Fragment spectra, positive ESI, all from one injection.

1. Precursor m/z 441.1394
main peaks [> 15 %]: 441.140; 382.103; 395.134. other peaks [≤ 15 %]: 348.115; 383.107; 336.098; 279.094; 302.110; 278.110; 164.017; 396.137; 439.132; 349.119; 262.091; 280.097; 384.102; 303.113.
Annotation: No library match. Candidate ion formulas, none certain: C25H21N4O2S+ (73% of fragment height). Mass differences fit CH2O2 to 395.134. RT = 8.2 min

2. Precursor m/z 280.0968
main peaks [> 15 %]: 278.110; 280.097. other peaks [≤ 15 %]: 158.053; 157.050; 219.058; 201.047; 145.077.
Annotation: Ion formula probably C18H16OP+. What was isolated is the M+1 isotope of that ion. RT = 8.2 min

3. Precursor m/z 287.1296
main peaks [> 15 %]: 287.130 [precursor]; 144.069 [C9H8N2+•]. other peaks [≤ 15 %]: 193.953; 258.111; 145.072; 257.108; 270.103 [C18H12N3+ (loss of NH3)]; 143.061 [C9H7N2+].
Annotation: Ion formula probably C18H15N4+. RT = 8.4 min

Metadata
Species: Homo sapiens
MS platform: Q Exactive
Study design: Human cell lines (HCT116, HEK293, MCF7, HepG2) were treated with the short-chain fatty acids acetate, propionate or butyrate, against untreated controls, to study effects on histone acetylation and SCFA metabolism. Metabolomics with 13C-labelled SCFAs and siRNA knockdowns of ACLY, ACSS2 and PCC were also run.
This injection: material: cultured cells
Title: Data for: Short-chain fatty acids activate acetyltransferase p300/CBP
